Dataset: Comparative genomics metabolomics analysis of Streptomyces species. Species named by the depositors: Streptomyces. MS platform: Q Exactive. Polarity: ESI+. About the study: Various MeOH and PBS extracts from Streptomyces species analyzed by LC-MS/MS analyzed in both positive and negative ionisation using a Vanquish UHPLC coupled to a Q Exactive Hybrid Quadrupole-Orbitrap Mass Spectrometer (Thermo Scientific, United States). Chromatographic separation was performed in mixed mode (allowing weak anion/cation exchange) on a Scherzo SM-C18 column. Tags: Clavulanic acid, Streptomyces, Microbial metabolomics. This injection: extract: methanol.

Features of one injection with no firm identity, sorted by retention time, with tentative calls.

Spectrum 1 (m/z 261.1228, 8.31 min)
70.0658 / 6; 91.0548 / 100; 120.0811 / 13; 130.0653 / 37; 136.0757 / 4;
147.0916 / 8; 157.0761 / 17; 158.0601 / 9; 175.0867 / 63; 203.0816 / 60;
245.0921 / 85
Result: Ion C14H17N2O3+, likely [M+H]+ of C14H16N2O3; structure open. Confidence 0.77.
Peak assignments: 245.0921 C13H13N2O3+ (CH4 lost) | 203.0816 C11H11N2O2+ (C3H6O lost) | 175.0867 C10H11N2O+ (C4H6O2 lost) | 158.0601 C10H8NO+ | 157.0761 C10H9N2+ | 147.0916 C9H11N2+ | 136.0757 C8H10NO+ | 130.0653 C9H8N+ | 120.0811 C8H10N+ | 91.0548 C7H7+ | 70.0658 C4H8N+

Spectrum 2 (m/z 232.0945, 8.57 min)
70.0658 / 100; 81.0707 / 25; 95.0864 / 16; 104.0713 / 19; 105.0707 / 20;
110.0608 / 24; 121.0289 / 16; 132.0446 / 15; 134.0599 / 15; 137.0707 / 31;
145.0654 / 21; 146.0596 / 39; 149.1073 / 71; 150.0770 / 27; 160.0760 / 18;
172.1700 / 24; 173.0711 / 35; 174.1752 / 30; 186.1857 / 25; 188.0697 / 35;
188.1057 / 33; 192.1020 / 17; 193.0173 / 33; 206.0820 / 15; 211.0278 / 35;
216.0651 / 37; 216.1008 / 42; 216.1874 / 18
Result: Ion formula probably C11H15NNaO3+. This ion alone may not settle the call. Confidence 0.85.
Peak assignments: 192.1020 C11H14NO2+ (HNaO lost) | 188.1057 C10H15NNaO+ (CO2 lost) | 188.0697 C9H11NNaO2+ (C2H4O lost) | 160.0760 C10H10NO+ (CH5NaO2 lost) | 146.0596 C9H8NO+ (C2H7NaO2 lost) | 145.0654 C10H9O+ (CH6NNaO2 lost) | 134.0599 C8H8NO+ (C3H7NaO2 lost) | 132.0446 C8H6NO+ | 121.0289 C7H5O2+ | 110.0608 C6H8NO+ | 105.0707 C8H9+ | 104.0713 C4H10NO2+ | 95.0864 C7H11+ | 81.0707 C6H9+ | 70.0658 C4H8N+

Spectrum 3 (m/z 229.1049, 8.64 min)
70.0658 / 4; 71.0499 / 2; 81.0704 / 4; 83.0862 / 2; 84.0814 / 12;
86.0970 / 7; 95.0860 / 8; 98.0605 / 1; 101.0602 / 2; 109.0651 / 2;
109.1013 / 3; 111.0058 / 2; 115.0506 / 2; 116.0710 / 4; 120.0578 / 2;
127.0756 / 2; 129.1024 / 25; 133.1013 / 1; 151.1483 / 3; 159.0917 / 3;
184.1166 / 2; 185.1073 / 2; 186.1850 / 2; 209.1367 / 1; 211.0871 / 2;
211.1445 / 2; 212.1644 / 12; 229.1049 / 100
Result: Small ions: 159.0917 C10H11N2+, 101.0602 C5H9O2+, 98.0605 C5H8NO+, 86.0970 C5H12N+, 84.0814 C5H10N+, 83.0862 C6H11+, 70.0658 C4H8N+.

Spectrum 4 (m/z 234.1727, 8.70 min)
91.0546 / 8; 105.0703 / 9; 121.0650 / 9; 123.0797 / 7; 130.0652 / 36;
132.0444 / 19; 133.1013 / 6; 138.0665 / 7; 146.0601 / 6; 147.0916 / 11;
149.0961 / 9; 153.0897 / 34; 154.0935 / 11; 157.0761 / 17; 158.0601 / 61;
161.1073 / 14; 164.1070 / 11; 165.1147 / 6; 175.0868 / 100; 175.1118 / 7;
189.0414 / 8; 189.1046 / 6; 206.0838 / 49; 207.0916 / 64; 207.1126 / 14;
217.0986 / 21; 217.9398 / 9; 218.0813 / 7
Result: Small ions: 164.1070 C10H14NO+, 161.1073 C10H13N2+, 147.0916 C9H11N2+.

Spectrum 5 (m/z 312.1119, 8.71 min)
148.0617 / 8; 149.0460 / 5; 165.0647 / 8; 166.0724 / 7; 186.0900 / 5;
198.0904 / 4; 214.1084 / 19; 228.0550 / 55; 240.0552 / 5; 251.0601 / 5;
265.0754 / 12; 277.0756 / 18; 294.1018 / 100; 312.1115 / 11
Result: Ion C12H18N5O3S+, likely [M+H]+ of C12H17N5O3S; structure open. Confidence 0.79.
Peak assignments: 312.1115 C12H18N5O3S+ (precursor) | 294.1018 C12H16N5O2S+ (H2O lost) | 277.0756 C12H13N4O2S+ (H2O + NH3 lost) | 265.0754 C11H13N4O2S+ (CH5NO lost) | 251.0601 C10H11N4O2S+ (C2H7NO lost) | 240.0552 C8H10N5O2S+ (C4H8O lost) | 228.0550 C7H10N5O2S+ (C5H8O lost) | 214.1084 C11H12N5+ (CH6O3S lost) | 166.0724 C6H8N5O+ | 149.0460 C6H5N4O+ | 148.0617 C6H6N5+

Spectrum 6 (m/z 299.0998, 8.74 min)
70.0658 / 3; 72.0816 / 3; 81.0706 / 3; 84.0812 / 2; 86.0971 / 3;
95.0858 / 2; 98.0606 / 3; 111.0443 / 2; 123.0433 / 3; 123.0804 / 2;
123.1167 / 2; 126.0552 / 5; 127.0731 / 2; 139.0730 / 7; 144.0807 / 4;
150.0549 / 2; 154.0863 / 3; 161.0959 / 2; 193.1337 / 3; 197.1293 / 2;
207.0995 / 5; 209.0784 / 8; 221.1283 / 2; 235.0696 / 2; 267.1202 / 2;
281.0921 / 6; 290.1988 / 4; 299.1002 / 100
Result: Small ions: 154.0863 C8H12NO2+, 144.0807 C10H10N+, 126.0552 C6H8NO2+, 123.0804 C8H11O+, 111.0443 C6H7O2+, 98.0606 C5H8NO+, 95.0858 C7H11+, 86.0971 C5H12N+, 84.0812 C5H10N+, 81.0706 C6H9+, 70.0658 C4H8N+.

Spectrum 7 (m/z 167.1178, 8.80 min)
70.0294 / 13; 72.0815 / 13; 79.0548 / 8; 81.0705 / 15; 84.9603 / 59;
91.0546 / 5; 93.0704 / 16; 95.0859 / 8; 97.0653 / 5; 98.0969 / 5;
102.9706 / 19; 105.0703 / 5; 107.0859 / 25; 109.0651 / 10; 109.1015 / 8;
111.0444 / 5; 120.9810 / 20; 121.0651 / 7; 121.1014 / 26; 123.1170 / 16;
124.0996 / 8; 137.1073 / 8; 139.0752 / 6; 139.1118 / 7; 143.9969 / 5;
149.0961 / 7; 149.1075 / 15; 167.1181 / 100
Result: Ion formula probably C9H15N2O+.

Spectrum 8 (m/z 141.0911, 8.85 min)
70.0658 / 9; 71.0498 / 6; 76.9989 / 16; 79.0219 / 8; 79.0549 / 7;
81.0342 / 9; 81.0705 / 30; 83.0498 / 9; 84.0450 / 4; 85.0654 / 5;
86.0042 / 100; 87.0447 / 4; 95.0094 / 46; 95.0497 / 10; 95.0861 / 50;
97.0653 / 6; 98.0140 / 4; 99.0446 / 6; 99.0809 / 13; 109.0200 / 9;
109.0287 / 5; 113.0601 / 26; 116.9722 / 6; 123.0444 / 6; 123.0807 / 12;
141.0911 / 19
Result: Ion C8H13O2+, likely [M+H]+ of C8H12O2; structure open.

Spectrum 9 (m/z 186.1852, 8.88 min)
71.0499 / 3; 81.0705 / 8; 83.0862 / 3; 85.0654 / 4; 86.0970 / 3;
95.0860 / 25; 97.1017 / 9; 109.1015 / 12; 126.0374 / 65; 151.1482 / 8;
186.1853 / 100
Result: Ion formula C11H24NO+; adduct and structure open.

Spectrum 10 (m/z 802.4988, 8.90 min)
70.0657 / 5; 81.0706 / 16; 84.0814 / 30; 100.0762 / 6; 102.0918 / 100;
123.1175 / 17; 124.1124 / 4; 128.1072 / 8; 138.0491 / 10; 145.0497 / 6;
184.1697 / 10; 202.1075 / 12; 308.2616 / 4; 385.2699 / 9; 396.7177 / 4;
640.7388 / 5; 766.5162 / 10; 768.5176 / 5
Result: Small ions: 145.0497 C6H9O4+, 128.1072 C7H14NO+, 123.1175 C9H15+, 102.0918 C5H12NO+, 100.0762 C5H10NO+, 84.0814 C5H10N+, 81.0706 C6H9+.

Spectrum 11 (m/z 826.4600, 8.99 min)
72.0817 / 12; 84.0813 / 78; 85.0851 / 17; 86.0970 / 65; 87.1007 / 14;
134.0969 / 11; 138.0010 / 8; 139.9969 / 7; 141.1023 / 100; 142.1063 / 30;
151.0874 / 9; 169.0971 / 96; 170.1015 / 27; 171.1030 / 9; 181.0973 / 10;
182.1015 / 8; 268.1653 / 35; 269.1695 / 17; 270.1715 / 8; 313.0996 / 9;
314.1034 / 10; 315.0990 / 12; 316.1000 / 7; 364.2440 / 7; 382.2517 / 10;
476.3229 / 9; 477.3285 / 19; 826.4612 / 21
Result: Small ions: 151.0874 C8H11N2O+, 141.1023 C7H13N2O+, 134.0969 C9H12N+, 86.0970 C5H12N+, 84.0813 C5H10N+.

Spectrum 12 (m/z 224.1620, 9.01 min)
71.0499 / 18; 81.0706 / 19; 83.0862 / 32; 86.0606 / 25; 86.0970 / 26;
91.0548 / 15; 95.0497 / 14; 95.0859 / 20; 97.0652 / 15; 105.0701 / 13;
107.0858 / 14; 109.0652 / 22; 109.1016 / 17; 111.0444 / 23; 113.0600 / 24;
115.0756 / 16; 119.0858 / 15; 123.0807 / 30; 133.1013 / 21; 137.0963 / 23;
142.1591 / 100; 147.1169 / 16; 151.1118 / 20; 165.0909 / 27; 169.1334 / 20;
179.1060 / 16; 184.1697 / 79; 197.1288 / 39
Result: Small ions: 142.1591 C9H20N+, 115.0756 C6H11O2+, 86.0970 C5H12N+, 86.0606 C4H8NO+, 83.0862 C6H11+.

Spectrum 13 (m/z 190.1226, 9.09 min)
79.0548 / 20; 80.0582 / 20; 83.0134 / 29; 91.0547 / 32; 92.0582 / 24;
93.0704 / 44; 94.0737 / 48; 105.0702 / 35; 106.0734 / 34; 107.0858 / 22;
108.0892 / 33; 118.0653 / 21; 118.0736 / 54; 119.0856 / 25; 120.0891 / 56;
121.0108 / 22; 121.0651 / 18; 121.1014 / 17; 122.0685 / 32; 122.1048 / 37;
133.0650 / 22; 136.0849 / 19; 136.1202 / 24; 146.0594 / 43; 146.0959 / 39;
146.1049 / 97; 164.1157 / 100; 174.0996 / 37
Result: Ion formula probably C12H16NO+. Some main peaks are unassigned, so the spectrum may be mixed.

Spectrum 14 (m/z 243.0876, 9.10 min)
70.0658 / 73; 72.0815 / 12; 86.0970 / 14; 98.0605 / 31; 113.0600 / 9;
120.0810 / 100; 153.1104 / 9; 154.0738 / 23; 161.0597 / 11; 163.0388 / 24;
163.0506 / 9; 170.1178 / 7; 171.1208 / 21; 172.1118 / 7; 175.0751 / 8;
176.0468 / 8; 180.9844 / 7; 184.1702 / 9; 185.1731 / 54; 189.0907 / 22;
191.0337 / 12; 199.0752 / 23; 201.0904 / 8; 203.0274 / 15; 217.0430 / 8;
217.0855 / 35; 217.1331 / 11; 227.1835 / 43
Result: Ion formula probably C12H11N4O2+. This scan alone may not settle the call.

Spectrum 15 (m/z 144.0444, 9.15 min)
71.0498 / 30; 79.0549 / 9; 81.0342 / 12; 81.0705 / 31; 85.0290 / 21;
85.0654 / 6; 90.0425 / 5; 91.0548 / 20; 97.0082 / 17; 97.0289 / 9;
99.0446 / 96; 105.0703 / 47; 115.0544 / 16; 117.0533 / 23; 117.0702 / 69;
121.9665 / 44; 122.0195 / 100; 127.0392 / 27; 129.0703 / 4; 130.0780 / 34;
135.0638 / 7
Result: Ion formula probably C9H6NO+. This ion alone may not settle the call. Some main peaks are unassigned, so the spectrum may be mixed.

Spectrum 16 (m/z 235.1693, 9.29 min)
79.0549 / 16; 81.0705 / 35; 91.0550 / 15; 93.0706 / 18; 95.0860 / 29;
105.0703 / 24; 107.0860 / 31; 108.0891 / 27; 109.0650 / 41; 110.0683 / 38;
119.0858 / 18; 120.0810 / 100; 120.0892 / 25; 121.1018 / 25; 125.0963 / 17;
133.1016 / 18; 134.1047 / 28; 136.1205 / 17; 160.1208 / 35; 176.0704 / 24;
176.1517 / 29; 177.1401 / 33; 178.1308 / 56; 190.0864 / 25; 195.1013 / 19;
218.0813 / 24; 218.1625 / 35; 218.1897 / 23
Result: Small ions: 133.1016 C10H13+, 125.0963 C8H13O+, 121.1018 C9H13+, 119.0858 C9H11+, 109.0650 C7H9O+, 107.0860 C8H11+, 105.0703 C8H9+, 95.0860 C7H11+, 81.0705 C6H9+, 79.0549 C6H7+.

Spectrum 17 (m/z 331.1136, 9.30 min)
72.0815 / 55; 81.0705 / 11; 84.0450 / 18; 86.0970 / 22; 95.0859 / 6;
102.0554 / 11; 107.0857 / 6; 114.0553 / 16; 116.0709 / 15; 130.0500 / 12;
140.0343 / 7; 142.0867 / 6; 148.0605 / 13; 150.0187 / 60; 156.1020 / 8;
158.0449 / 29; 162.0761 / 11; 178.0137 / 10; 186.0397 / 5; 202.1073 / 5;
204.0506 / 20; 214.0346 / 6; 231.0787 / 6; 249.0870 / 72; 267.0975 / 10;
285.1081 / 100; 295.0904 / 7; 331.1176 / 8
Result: Ion C13H19N2O8+, likely [M+H]+ of C13H18N2O8; structure open. Likely class: Carboxylic acids and derivatives. Confidence 0.85.
Peak assignments: 331.1176 C13H19N2O8+ (precursor) | 285.1081 C12H17N2O6+ (CH2O2 lost) | 267.0975 C12H15N2O5+ (CH2O2 + H2O lost) | 249.0870 C12H13N2O4+ (CH6O4 lost) | 214.0346 C8H8NO6+ | 204.0506 C7H10NO6+ | 202.1073 C9H16NO4+ | 186.0397 C7H8NO5+ | 162.0761 C6H12NO4+ | 158.0449 C6H8NO4+ | 156.1020 C8H14NO2+ | 150.0187 C7H4NO3+ | 148.0605 C5H10NO4+ | 142.0867 C7H12NO2+ | 140.0343 C6H6NO3+ | 130.0500 C5H8NO3+ | 116.0709 C5H10NO2+ | 114.0553 C5H8NO2+ | 107.0857 C8H11+ | 102.0554 C4H8NO2+ | 95.0859 C7H11+ | 86.0970 C5H12N+ | 84.0450 C4H6NO+ | 81.0705 C6H9+ | 72.0815 C4H10N+

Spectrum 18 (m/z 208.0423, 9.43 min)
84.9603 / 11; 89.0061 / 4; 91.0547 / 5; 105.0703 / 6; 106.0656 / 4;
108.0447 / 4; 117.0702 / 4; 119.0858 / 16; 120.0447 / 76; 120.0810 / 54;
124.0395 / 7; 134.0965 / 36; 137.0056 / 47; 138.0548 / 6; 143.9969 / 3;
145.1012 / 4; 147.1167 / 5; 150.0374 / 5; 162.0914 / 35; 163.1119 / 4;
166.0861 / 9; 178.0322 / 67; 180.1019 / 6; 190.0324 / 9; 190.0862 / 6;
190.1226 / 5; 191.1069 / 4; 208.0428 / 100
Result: Ion C10H10NO2S+, likely [M+H]+ of C10H9NO2S; structure open. Confidence 0.83.
Peak assignments: 208.0428 C10H10NO2S+ (precursor) | 190.0324 C10H8NOS+ (H2O lost) | 178.0322 C9H8NOS+ (CH2O lost) | 150.0374 C8H8NS+ (C2H2O2 lost) | 138.0548 C7H8NO2+ (C3H2S lost) | 137.0056 C7H5OS+ (C3H5NO lost) | 124.0395 C6H6NO2+ (C4H4S lost) | 120.0810 C8H10N+ (C2O2S lost) | 120.0447 C7H6NO+ (C3H4OS lost) | 117.0702 C9H9+ (CHNO2S lost) | 108.0447 C6H6NO+ (C4H4OS lost) | 106.0656 C7H8N+ | 105.0703 C8H9+ | 91.0547 C7H7+ | 89.0061 C3H5OS+

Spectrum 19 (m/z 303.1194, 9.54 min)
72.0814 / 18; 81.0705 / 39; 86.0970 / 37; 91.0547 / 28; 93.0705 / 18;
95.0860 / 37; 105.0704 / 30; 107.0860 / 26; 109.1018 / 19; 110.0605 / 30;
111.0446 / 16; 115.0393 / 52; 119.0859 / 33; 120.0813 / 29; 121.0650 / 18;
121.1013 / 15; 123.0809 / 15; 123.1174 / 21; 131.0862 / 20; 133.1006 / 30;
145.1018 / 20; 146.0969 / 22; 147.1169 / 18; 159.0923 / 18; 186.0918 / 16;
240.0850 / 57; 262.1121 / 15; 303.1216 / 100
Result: Small ions: 147.1169 C11H15+, 145.1018 C11H13+, 131.0862 C10H11+, 123.1174 C9H15+, 123.0809 C8H11O+, 121.1013 C9H13+, 121.0650 C8H9O+, 119.0859 C9H11+, 115.0393 C5H7O3+, 111.0446 C6H7O2+, 110.0605 C6H8NO+, 109.1018 C8H13+, 107.0860 C8H11+, 105.0704 C8H9+, 95.0860 C7H11+, 93.0705 C7H9+, 91.0547 C7H7+, 86.0970 C5H12N+, 81.0705 C6H9+, 72.0814 C4H10N+.
